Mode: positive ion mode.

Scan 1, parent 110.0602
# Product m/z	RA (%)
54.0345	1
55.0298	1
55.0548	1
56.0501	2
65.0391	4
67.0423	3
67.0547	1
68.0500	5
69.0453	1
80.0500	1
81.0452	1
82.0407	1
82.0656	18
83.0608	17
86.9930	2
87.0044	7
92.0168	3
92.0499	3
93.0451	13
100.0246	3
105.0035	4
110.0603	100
Ion formula C6H8NO+; adduct and structure open. Elutes at 28 s.

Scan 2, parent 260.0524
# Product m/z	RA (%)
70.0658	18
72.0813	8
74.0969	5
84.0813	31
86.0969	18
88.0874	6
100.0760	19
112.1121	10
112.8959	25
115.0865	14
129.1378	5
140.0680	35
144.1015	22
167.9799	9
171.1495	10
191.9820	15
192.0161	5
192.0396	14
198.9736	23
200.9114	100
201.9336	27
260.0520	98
Fragments with one fitting formula: 115.0865 C5H11N2O+, 100.0760 C5H10NO+, 74.0969 C4H12N+, 72.0813 C4H10N+, 70.0658 C4H8N+. Commonly read as 70.0658 (proline immonium), though other structures fit. Formula: undetermined. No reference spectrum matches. Elutes at 17 s.

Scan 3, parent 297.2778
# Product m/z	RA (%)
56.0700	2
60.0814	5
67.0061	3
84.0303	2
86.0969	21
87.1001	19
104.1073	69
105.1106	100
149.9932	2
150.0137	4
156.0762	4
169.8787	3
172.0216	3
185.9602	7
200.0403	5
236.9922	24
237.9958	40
Fragments with one fitting formula: 86.0969 C5H12N+. Commonly read as 86.0969 (leucine or isoleucine immonium), though other structures fit. Formula: undetermined. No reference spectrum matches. Elutes at 14 s.

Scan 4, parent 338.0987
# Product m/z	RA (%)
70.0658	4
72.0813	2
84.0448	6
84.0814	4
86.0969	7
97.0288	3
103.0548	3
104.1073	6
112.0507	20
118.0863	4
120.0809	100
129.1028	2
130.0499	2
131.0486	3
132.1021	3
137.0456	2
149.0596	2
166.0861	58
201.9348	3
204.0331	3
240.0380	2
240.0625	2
Fragments with one fitting formula: 120.0809 C8H10N+, 112.0507 C4H6N3O+, 104.1073 C5H14NO+, 86.0969 C5H12N+, 84.0448 C4H6NO+. Commonly read as 120.0809 (phenylalanine immonium), though other structures fit. Formula: undetermined. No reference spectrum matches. Elutes at 27 s.

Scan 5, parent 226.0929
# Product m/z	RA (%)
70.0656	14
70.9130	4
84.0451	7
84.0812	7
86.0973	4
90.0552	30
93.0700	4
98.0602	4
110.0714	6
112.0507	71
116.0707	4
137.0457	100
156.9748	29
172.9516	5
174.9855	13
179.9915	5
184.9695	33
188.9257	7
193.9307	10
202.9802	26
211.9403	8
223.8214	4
Best ion formula, uncertain: C8H12N5O3+. Elutes at 29 s.
Fragment ions: 70.0656 C4H8N+ | 84.0451 C4H6NO+ | 84.0812 C5H10N+ | 90.0552 C3H8NO2+ | 110.0714 C5H8N3+ | 112.0507 C4H6N3O+ | 137.0457 C5H5N4O+

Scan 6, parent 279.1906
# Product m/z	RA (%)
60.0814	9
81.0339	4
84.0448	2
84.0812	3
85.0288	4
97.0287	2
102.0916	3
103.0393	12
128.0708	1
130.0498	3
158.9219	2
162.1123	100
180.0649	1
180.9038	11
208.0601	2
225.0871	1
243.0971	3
Best ion formula, uncertain: C12H27N2O5+. Another ion of the same compound would help confirm this. Elutes at 22 s.
Fragment ions: 60.0814 C3H10N+ | 81.0339 C5H5O+ | 103.0393 C4H7O3+ | 162.1123 C7H16NO3+

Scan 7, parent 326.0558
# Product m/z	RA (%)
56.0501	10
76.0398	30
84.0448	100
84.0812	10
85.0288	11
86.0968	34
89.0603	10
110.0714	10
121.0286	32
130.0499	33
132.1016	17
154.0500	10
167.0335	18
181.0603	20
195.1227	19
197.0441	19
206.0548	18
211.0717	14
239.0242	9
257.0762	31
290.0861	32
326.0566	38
Fragments with one fitting formula: 130.0499 C5H8NO3+, 110.0714 C5H8N3+, 89.0603 C4H9O2+, 86.0968 C5H12N+, 85.0288 C4H5O2+, 84.0812 C5H10N+, 84.0448 C4H6NO+, 76.0398 C2H6NO2+, 56.0501 C3H6N+. Commonly read as 86.0968 (leucine or isoleucine immonium), 84.0448 (glutamate or glutamine fragment), though other structures fit. Formula: undetermined. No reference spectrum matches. Elutes at 27 s.

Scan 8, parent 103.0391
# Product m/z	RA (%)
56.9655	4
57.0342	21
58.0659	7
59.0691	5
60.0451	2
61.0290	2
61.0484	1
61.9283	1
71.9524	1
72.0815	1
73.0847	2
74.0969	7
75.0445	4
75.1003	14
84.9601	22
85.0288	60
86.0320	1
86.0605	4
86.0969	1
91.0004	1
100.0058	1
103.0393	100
Best ion formula, uncertain: C4H7O3+. Possibly formed in the source. Elutes at 13 s.
Fragment ions: 57.0342 C3H5O+ | 75.0445 C3H7O2+ | 85.0288 C4H5O2+ | 103.0393 C4H7O3+ (precursor)

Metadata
Organism or sample type: Golden Syrian hamster
Instrument: Q Exactive Plus
Run details: treatment: no antibiotics; material: liver; method: C8 column, positive mode, Q Exactive Plus; health: infected with Leishmania donovani
Title: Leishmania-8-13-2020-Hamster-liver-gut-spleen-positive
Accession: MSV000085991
